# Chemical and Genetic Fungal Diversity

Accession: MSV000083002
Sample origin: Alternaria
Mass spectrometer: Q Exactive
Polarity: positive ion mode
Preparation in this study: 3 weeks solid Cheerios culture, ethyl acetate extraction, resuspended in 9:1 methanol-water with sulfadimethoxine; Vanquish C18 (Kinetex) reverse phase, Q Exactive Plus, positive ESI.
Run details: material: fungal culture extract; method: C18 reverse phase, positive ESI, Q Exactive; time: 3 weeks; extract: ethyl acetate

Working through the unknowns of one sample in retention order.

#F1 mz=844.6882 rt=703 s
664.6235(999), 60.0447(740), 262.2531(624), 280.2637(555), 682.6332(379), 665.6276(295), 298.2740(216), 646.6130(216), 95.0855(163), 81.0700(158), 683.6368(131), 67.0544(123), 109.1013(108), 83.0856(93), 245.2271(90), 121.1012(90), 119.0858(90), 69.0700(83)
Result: A weak lead: HexCer 42:1;O4, C48H93NO10, [M+H]+.
Peak formulas, by exact mass: 682.6332 C42H84NO5+ loss of C6H10O5 | 664.6235 C42H82NO4+ loss of C6H12O6 | 646.6130 C42H80NO3+ loss of C6H14O7 | 298.2740 C18H36NO2+ | 280.2637 C18H34NO+ | 262.2531 C18H32N+ | 245.2271 C18H29+ | 121.1012 C9H13+ | 119.0858 C9H11+ | 109.1013 C8H13+ | 95.0855 C7H11+ | 83.0856 C6H11+ | 81.0700 C6H9+ | 69.0700 C5H9+ | 67.0544 C5H7+ | 60.0447 C2H6NO+

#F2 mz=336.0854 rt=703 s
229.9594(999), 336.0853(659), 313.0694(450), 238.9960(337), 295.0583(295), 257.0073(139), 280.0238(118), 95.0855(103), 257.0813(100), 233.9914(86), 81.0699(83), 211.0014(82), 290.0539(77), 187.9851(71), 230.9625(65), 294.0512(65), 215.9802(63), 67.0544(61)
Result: Precursor loses C4H8 to 280.0238. Low-mass fragments fit 95.0855 C7H11+, 81.0699 C6H9+, 67.0544 C5H7+. No formula scored well. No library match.

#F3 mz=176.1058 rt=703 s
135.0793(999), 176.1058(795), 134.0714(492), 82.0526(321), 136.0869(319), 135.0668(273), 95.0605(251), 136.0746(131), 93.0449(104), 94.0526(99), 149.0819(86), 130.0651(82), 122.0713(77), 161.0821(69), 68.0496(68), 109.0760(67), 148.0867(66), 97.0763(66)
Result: Low-mass fragments fit 161.0821 C8H9N4+, 149.0819 C7H9N4+, 148.0867 C8H10N3+, 136.0869 C7H10N3+, 135.0668 C6H7N4+, 134.0714 C7H8N3+, 130.0651 C9H8N+, 122.0713 C6H8N3+, 109.0760 C6H9N2+, 68.0496 C4H6N+. No formula scored well. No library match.

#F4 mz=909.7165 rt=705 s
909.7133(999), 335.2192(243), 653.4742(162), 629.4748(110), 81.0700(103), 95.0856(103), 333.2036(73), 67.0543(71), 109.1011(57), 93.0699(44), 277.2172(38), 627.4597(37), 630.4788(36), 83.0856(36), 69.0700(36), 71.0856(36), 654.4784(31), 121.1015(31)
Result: Best ion formula, uncertain: C55H98NaO8+.
Peak formulas, by exact mass: 909.7133 C55H98NaO8+ (precursor) | 653.4742 C39H66NaO6+ | 629.4748 C37H66NaO6+ | 627.4597 C37H64NaO6+ | 335.2192 C18H32NaO4+ | 333.2036 C18H30NaO4+ | 277.2172 C18H29O2+ | 121.1015 C9H13+ | 109.1011 C8H13+ | 95.0856 C7H11+ | 93.0699 C7H9+ | 83.0856 C6H11+ | 81.0700 C6H9+ | 71.0856 C5H11+ | 69.0700 C5H9+ | 67.0543 C5H7+

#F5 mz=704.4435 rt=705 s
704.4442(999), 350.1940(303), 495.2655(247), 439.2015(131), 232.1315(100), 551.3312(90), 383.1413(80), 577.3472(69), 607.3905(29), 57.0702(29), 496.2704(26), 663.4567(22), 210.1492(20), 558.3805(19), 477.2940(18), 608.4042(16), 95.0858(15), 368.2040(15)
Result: [M+Na]+ of C36H63N3O9; a weak lead is Enniatin A2, CCC(C)C1C(=O)OC(C(C)C)C(=O)N(C)C(C(C)CC)C(=O)OC(C(C)C)C(=O)N(C)C(CC(C)C)C(=O)OC(C(C)C)C(=O)N1C or something close to it.
Peak formulas, by exact mass: 704.4442 C36H63N3NaO9+ (precursor) | 558.3805 C33H52NO6+ loss of C3H11N2NaO3 | 477.2940 C24H42N2NaO6+ | 350.1940 C17H29NNaO5+ | 232.1315 C12H19NNaO2+ | 210.1492 C12H20NO2+ | 95.0858 C7H11+ | 57.0702 C4H9+
Ranked candidates for C36H63N3O9 [M+Na]+: Enniatin A, CCC(C)C1C(=O)OC(C(C)C)C(=O)N(C)C(C(C)CC)C(=O)OC(C(C)C)C(=O)N(C)C(C(C)CC)C(=O)OC(C(C)C)C(=O)N1C, p=22% | Enniatin A2, CCC(C)C1C(=O)OC(C(C)C)C(=O)N(C)C(C(C)CC)C(=O)OC(C(C)C)C(=O)N(C)C(CC(C)C)C(=O)OC(C(C)C)C(=O)N1C, p=7% | Enniatin C, CC(C)CC1C(=O)OC(C(C)C)C(=O)N(C)C(CC(C)C)C(=O)OC(C(C)C)C(=O)N(C)C(CC(C)C)C(=O)OC(C(C)C)C(=O)N1C, p=5% | CCCCC1C(=O)OC(C(C)C)C(=O)N(C)C(C(C)CC)C(=O)OC(C(C)C)C(=O)N(C)C(C(C)CC)C(=O)OC(C(C)C)C(=O)N1C (in silico), p=3% | none of these, p=63%

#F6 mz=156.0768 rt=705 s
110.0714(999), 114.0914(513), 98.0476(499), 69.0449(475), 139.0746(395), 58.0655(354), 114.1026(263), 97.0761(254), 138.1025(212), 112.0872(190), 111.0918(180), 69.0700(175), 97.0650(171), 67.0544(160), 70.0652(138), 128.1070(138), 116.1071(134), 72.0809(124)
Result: [M+H]+ of C6H9N3O2; best candidate, uncertain: histidine, NC(Cc1c[nH]cn1)C(=O)O.
Peak formulas, by exact mass: 139.0746 C6H9N3O+• | 112.0872 C5H10N3+ loss of CO2 | 110.0714 C5H8N3+ loss of CH2O2 | 97.0761 C5H9N2+ loss of CHNO2 | 72.0809 C4H10N+ loss of C2N2O2 | 70.0652 C4H8N+ loss of C2H2N2O2 | 69.0700 C5H9+ loss of CHN3O2 | 69.0449 C3H5N2+ loss of C3H5NO2 | 67.0544 C5H7+ loss of CH3N3O2 | 58.0655 C3H8N+ loss of C3H2N2O2
Ranked candidates for C6H9N3O2 [M+H]+: histidine, NC(Cc1c[nH]cn1)C(=O)O, p=58% | none of these, p=42%

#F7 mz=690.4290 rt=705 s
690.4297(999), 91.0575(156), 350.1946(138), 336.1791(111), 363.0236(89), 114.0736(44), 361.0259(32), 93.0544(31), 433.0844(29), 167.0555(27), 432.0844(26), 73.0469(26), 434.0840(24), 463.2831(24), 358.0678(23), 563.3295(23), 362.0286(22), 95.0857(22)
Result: Best ion formula, uncertain: C35H61N3NaO9+.

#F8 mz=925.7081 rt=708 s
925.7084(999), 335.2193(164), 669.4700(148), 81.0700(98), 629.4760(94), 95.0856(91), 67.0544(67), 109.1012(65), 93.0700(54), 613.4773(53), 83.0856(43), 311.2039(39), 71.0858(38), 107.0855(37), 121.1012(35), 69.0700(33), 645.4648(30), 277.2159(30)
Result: Best ion formula, uncertain: C55H98NaO9+.
Peak formulas, by exact mass: 925.7084 C55H98NaO9+ (precursor) | 669.4700 C39H66NaO7+ | 335.2193 C18H32NaO4+ | 277.2159 C18H29O2+ | 121.1012 C9H13+ | 109.1012 C8H13+ | 107.0855 C8H11+ | 95.0856 C7H11+ | 93.0700 C7H9+ | 83.0856 C6H11+ | 81.0700 C6H9+ | 71.0858 C5H11+ | 69.0700 C5H9+ | 67.0544 C5H7+

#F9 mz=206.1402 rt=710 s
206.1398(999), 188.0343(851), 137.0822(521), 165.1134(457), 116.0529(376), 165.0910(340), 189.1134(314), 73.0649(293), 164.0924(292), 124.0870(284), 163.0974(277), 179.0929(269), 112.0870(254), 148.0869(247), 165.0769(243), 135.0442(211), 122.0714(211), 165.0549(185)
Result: Best ion formula, uncertain: C10H16N5+. Another ion of the same compound would help confirm this.
Peak formulas, by exact mass: 206.1398 C10H16N5+ (precursor) | 189.1134 C10H13N4+ loss of NH3 | 165.1134 C8H13N4+ loss of C2H3N | 164.0924 C7H10N5+ loss of C3H6 | 163.0974 C8H11N4+ loss of C2H5N | 148.0869 C8H10N3+ loss of C2H6N2 | 137.0822 C6H9N4+ loss of C4H7N | 124.0870 C6H10N3+ loss of C4H6N2 | 122.0714 C6H8N3+ loss of C4H8N2 | 112.0870 C5H10N3+ loss of C5H6N2

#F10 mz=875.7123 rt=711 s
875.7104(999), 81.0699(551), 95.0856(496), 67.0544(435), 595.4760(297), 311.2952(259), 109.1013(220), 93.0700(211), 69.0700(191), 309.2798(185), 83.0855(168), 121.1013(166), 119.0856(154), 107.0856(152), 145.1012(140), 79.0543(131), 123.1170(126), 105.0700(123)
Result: Low-mass fragments fit 145.1012 C11H13+, 123.1170 C9H15+, 121.1013 C9H13+, 119.0856 C9H11+, 109.1013 C8H13+, 107.0856 C8H11+, 105.0700 C8H9+, 95.0856 C7H11+, 93.0700 C7H9+, 83.0855 C6H11+, 81.0699 C6H9+, 79.0543 C6H7+, 69.0700 C5H9+, 67.0544 C5H7+. No formula scored well. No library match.

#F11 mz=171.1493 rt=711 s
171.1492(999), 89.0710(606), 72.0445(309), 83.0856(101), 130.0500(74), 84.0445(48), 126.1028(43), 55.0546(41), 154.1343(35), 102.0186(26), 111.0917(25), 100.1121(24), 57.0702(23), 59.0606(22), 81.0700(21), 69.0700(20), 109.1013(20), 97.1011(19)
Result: Ion C9H19N2O+, likely [M+H]+ of C9H18N2O; structure open.
Peak formulas, by exact mass: 171.1492 C9H19N2O+ (precursor) | 111.0917 C6H11N2+ loss of C3H8O | 89.0710 C3H9N2O+ loss of C6H10 | 84.0445 C4H6NO+ loss of C5H13N | 83.0856 C6H11+ loss of C3H8N2O | 72.0445 C3H6NO+ loss of C6H13N | 55.0546 C4H7+ loss of C5H12N2O
Ranked candidates for C9H18N2O [M+H]+: 3-Cyclohexyl-1,1-dimethylurea, CN(C)C(=O)NC1CCCCC1, p=24% | none of these, p=76%

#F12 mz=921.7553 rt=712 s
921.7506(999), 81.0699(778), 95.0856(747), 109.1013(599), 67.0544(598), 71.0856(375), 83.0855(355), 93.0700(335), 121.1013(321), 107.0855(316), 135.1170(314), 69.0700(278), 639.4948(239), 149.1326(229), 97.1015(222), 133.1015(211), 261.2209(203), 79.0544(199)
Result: Best ion formula, uncertain: C57H102NaO7+. Another ion of the same compound would help confirm this.
Peak formulas, by exact mass: 921.7506 C57H102NaO7+ (precursor) | 639.4948 C39H68NaO5+ | 261.2209 C18H29O+ | 149.1326 C11H17+ | 135.1170 C10H15+ | 133.1015 C10H13+ | 121.1013 C9H13+ | 109.1013 C8H13+ | 107.0855 C8H11+ | 97.1015 C7H13+ | 95.0856 C7H11+ | 93.0700 C7H9+ | 83.0855 C6H11+ | 81.0699 C6H9+ | 79.0544 C6H7+ | 71.0856 C5H11+ | 69.0700 C5H9+ | 67.0544 C5H7+

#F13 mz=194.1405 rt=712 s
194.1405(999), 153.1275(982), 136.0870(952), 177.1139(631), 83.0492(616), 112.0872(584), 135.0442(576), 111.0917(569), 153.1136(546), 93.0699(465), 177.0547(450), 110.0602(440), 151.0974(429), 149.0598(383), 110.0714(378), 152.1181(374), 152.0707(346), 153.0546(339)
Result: Best ion formula, uncertain: C9H16N5+. This scan alone may not settle the call.
Peak formulas, by exact mass: 194.1405 C9H16N5+ (precursor) | 153.1136 C7H13N4+ loss of C2H3N | 152.1181 C8H14N3+ loss of CH2N2 | 151.0974 C7H11N4+ loss of C2H5N | 136.0870 C7H10N3+ loss of C2H6N2 | 112.0872 C5H10N3+ loss of C4H6N2 | 111.0917 C6H11N2+ loss of C3H5N3 | 110.0714 C5H8N3+ loss of C4H8N2

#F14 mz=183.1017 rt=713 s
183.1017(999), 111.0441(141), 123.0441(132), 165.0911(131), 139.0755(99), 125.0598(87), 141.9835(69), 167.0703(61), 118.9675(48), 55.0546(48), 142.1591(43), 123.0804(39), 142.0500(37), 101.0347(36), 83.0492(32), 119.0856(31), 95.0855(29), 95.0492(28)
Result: Ion C10H15O3+, likely [M+H]+ of C10H14O3; structure open.
Peak formulas, by exact mass: 183.1017 C10H15O3+ (precursor) | 167.0703 C9H11O3+ loss of CH4 | 165.0911 C10H13O2+ loss of H2O | 139.0755 C8H11O2+ loss of C2H4O | 125.0598 C7H9O2+ loss of C3H6O | 123.0804 C8H11O+ loss of C2H4O2 | 123.0441 C7H7O2+ loss of C3H8O | 119.0856 C9H11+ loss of CH2O2 + H2O | 111.0441 C6H7O2+ loss of C4H8O | 95.0855 C7H11+ loss of C3H4O3 | 95.0492 C6H7O+ loss of C4H8O2 | 83.0492 C5H7O+ loss of C5H8O2 | 55.0546 C4H7+ loss of C6H8O3

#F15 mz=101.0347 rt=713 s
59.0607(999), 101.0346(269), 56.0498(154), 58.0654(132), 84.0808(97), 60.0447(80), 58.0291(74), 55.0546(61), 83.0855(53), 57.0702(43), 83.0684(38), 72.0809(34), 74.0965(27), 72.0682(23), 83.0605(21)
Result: Ion C3H5N2O2+, likely [M+H]+ of C3H4N2O2; structure open. Much of the strong signal is not assigned to this ion.

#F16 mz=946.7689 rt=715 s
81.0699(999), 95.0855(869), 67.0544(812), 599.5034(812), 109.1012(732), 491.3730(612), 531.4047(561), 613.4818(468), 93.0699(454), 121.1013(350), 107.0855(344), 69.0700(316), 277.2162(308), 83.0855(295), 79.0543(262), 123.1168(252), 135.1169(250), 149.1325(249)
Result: Best ion formula, uncertain: C57H104NO9+.
Peak formulas, by exact mass: 613.4818 C39H65O5+ | 599.5034 C39H67O4+ | 531.4047 C33H55O5+ | 491.3730 C30H51O5+ | 277.2162 C18H29O2+ | 149.1325 C11H17+ | 135.1169 C10H15+ | 123.1168 C9H15+ | 121.1013 C9H13+ | 109.1012 C8H13+ | 107.0855 C8H11+ | 95.0855 C7H11+ | 93.0699 C7H9+ | 83.0855 C6H11+ | 81.0699 C6H9+ | 79.0543 C6H7+ | 69.0700 C5H9+ | 67.0544 C5H7+

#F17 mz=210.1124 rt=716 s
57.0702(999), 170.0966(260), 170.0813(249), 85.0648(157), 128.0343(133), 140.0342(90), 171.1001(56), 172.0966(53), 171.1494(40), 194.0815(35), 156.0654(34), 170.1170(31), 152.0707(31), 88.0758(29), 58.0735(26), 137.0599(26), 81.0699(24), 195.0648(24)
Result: Best ion formula, uncertain: C11H16NO3+.
Peak formulas, by exact mass: 172.0966 C8H14NO3+ loss of C3H2 | 170.0813 C8H12NO3+ loss of C3H4 | 140.0342 C6H6NO3+ loss of C5H10 | 128.0343 C5H6NO3+ loss of C6H10 | 85.0648 C5H9O+ loss of C6H7NO2 | 57.0702 C4H9+ loss of C7H7NO3

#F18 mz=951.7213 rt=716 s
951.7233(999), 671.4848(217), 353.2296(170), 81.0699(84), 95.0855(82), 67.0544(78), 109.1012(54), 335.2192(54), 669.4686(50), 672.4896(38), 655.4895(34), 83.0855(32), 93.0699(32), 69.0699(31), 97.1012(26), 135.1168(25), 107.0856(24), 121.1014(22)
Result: Best ion formula, uncertain: C57H100NaO9+.
Peak formulas, by exact mass: 951.7233 C57H100NaO9+ (precursor) | 671.4848 C39H68NaO7+ | 669.4686 C39H66NaO7+ | 655.4895 C39H68NaO6+ | 353.2296 C18H34NaO5+ | 335.2192 C18H32NaO4+ | 135.1168 C10H15+ | 121.1014 C9H13+ | 109.1012 C8H13+ | 107.0856 C8H11+ | 97.1012 C7H13+ | 95.0855 C7H11+ | 93.0699 C7H9+ | 83.0855 C6H11+ | 81.0699 C6H9+ | 69.0699 C5H9+ | 67.0544 C5H7+

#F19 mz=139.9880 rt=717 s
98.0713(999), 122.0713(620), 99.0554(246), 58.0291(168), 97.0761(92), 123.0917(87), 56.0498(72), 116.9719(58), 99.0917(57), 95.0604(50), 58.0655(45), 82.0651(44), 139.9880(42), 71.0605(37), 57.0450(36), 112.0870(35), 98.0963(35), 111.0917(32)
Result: No formula scored well. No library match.

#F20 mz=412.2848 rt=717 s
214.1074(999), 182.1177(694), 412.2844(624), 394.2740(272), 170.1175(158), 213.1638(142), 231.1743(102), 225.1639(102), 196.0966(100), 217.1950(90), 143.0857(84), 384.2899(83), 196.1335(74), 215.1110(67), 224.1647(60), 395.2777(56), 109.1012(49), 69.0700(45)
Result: Composition C26H38NO3+; not identified further.
Peak formulas, by exact mass: 412.2844 C26H38NO3+ (precursor) | 394.2740 C26H36NO2+ loss of H2O | 384.2899 C25H38NO2+ loss of CO | 231.1743 C16H23O+ loss of C10H15NO2 | 225.1639 C17H21+ loss of C9H17NO3 | 224.1647 C13H22NO2+ loss of C13H16O | 217.1950 C16H25+ loss of C10H13NO3 | 213.1638 C16H21+ loss of C10H17NO3 | 196.1335 C11H18NO2+ | 196.0966 C10H14NO3+ | 182.1177 C10H16NO2+ | 170.1175 C9H16NO2+ | 143.0857 C11H11+ | 109.1012 C8H13+ | 69.0700 C5H9+

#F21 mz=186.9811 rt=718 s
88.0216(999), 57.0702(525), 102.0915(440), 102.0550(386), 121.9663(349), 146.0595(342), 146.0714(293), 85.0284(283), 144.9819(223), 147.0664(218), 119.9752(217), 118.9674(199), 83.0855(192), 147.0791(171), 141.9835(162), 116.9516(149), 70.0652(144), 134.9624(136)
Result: Reads as inorganic or metal-containing ion. This scan alone may not settle the call.

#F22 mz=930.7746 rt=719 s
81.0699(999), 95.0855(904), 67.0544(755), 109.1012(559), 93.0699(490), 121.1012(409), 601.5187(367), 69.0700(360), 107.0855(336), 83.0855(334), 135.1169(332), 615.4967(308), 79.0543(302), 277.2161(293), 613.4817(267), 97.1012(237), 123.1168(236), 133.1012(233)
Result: Ion C57H104NO8+, likely [M+NH4]+ of C57H100O8; structure open.
Peak formulas, by exact mass: 615.4967 C39H67O5+ | 613.4817 C39H65O5+ | 601.5187 C39H69O4+ | 277.2161 C18H29O2+ | 135.1169 C10H15+ | 133.1012 C10H13+ | 123.1168 C9H15+ | 121.1012 C9H13+ | 109.1012 C8H13+ | 107.0855 C8H11+ | 97.1012 C7H13+ | 95.0855 C7H11+ | 93.0699 C7H9+ | 83.0855 C6H11+ | 81.0699 C6H9+ | 79.0543 C6H7+ | 69.0700 C5H9+ | 67.0544 C5H7+

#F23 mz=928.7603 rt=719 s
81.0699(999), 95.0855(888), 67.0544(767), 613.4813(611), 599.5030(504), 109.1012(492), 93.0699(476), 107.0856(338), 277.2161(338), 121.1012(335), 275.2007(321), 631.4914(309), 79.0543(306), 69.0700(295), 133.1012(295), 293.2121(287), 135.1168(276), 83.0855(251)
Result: Best ion formula, uncertain: C57H102NO8+.
Peak formulas, by exact mass: 631.4914 C39H67O6+ | 613.4813 C39H65O5+ | 599.5030 C39H67O4+ | 293.2121 C18H29O3+ | 277.2161 C18H29O2+ | 275.2007 C18H27O2+ | 135.1168 C10H15+ | 133.1012 C10H13+ | 121.1012 C9H13+ | 109.1012 C8H13+ | 107.0856 C8H11+ | 95.0855 C7H11+ | 93.0699 C7H9+ | 83.0855 C6H11+ | 81.0699 C6H9+ | 79.0543 C6H7+ | 69.0700 C5H9+ | 67.0544 C5H7+

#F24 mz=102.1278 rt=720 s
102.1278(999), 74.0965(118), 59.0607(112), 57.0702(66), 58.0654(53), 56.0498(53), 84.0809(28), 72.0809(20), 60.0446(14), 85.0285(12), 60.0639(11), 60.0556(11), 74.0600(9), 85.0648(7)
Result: [M+H]+ of C6H15N; best candidate, uncertain: Triethylamine, CCN(CC)CC.
Peak formulas, by exact mass: 102.1278 C6H16N+ (precursor) | 74.0965 C4H12N+ loss of C2H4 | 72.0809 C4H10N+ loss of C2H6 | 58.0654 C3H8N+ loss of C3H8 | 57.0702 C4H9+ loss of C2H7N
Ranked candidates for C6H15N [M+H]+: Triethylamine, CCN(CC)CC, p=61% | N,N-dimethylbutylamine, CCCCN(C)C, p=4% | hexylamine, CCCCCCN, p=3% | none of these, p=32%

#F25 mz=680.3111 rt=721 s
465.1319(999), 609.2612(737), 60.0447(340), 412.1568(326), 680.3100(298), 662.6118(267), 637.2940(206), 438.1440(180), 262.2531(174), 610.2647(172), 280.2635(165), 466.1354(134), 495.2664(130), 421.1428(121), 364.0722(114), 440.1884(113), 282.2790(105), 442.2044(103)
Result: Low-mass fragments fit 60.0447 C2H6NO+. No formula scored well. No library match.
